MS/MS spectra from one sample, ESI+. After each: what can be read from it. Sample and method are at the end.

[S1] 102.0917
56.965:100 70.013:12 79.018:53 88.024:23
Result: Tentative composition C5H12NO+. This ion alone may not settle the call. Much of the strong signal is not assigned to this ion. Retention time: 2.6 min.

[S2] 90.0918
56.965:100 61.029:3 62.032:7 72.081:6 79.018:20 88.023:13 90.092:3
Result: Tentative composition C4H12NO+. This ion alone may not settle the call. Much of the strong signal is not assigned to this ion. Retention time: 2.6 min.

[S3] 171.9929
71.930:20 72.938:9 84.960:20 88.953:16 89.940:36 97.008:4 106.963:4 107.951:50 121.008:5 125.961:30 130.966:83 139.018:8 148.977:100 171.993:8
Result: Likely inorganic or metal-containing ion. Retention time: 2.5 min.

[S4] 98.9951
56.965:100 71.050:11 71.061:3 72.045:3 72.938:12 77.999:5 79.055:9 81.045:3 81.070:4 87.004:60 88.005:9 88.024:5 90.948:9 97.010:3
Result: No confident formula. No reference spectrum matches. Retention time: 2.7 min.

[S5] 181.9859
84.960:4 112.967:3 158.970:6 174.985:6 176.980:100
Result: Likely inorganic or metal-containing ion. Retention time: 2.6 min.

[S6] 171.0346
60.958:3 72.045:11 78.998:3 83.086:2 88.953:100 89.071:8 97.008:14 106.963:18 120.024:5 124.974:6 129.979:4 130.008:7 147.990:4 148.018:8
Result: No confident formula. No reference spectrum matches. Retention time: 2.6 min.

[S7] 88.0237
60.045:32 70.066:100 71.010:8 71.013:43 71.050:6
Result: No confident formula. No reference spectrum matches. Retention time: 2.7 min.

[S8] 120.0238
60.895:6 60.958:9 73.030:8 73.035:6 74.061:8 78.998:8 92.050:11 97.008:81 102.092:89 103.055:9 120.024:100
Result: No confident formula. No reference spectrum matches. Retention time: 2.7 min.

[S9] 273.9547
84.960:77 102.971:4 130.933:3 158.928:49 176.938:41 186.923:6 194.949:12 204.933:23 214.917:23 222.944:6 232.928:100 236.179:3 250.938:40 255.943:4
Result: Likely inorganic or metal-containing ion. Retention time: 2.5 min.

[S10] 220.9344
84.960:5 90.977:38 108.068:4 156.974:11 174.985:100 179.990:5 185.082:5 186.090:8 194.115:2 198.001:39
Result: Likely inorganic or metal-containing ion. Retention time: 2.6 min.

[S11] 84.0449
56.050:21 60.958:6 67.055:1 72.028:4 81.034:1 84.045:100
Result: Losses from the precursor: CO to 56.050. Small ions: 56.050 C3H6N+. Tentative formulas, best first: C4H6NO+, score 0.09. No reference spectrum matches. Retention time: 2.5 min.

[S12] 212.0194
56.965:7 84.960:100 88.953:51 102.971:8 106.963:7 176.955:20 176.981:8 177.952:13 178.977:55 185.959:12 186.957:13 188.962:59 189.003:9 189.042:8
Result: Likely inorganic or metal-containing ion. Retention time: 2.5 min.

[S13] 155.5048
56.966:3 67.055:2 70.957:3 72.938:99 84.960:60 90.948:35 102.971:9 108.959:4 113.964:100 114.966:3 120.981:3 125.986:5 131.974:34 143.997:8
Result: Likely inorganic or metal-containing ion. Retention time: 2.5 min.

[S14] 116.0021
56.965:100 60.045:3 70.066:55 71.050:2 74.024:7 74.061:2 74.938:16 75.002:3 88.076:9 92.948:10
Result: No confident formula. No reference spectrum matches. Retention time: 2.5 min.

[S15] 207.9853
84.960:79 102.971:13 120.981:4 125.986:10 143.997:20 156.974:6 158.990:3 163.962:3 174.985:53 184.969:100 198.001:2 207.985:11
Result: Likely inorganic or metal-containing ion. Retention time: 2.7 min.

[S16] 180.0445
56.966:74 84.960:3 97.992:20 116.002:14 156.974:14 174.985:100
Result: Probably not a sample metabolite as such: calcium adduct ion, CaC6H10N3O+. Retention time: 2.6 min.

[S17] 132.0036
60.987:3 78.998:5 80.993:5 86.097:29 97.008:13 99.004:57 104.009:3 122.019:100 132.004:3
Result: Probably not a sample metabolite as such: magnesium adduct ion, MgC4H5O2Na+. Retention time: 2.5 min.

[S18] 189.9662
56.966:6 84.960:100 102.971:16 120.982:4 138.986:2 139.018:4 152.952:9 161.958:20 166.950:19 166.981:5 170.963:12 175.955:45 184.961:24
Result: Likely inorganic or metal-containing ion. Retention time: 2.6 min.

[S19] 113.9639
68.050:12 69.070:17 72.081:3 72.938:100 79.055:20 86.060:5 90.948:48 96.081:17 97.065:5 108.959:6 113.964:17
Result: Probably not a sample metabolite as such: iron adduct ion, FeC2H4NO+. Retention time: 2.6 min.

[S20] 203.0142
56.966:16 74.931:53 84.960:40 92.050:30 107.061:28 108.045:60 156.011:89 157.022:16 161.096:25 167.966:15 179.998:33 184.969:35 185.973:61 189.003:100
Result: Small ions: 108.045 C6H6NO+, 107.061 C6H7N2+. No confident formula. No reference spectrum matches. Retention time: 2.5 min.

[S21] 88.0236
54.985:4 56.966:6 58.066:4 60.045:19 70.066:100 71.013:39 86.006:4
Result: No confident formula. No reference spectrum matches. Retention time: 2.5 min.

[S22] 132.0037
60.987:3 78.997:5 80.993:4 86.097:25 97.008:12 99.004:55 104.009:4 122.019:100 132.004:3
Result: Probably not a sample metabolite as such: magnesium adduct ion, MgC4H5O2Na+. Retention time: 2.7 min.

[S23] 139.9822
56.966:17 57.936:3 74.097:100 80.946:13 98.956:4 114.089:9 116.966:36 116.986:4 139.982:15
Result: Likely inorganic or metal-containing ion. Retention time: 2.7 min.

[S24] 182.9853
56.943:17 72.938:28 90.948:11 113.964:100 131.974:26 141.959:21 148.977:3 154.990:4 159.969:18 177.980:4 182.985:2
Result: Likely inorganic or metal-containing ion. Retention time: 2.6 min.

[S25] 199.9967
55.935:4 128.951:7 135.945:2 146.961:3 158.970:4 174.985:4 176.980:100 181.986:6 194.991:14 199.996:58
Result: Likely inorganic or metal-containing ion. Retention time: 2.6 min.

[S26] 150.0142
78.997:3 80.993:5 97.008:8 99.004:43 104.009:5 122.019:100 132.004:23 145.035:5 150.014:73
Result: Losses from the precursor: H2O to 132.004, CO to 122.019. No confident formula. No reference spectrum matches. Retention time: 2.6 min.

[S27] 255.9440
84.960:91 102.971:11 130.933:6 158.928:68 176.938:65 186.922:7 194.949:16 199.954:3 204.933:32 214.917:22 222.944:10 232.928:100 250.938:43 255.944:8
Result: Likely inorganic or metal-containing ion. Retention time: 2.6 min.

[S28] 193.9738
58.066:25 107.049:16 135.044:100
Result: No confident formula. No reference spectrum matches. Retention time: 2.6 min.

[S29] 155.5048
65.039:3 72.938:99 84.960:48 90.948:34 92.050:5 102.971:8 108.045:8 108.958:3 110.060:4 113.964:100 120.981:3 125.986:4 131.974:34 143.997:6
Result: Likely inorganic or metal-containing ion. Retention time: 2.7 min.

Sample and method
Mass spectrometer: Q Exactive Plus
State: VA
Setting: city: Virginia Beach
Extract: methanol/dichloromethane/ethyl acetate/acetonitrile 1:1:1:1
Material: backyard soil
Method: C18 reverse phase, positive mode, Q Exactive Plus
Title: Universtiy of Oklahoma USA soils 2019
Tags: soil, citizen science
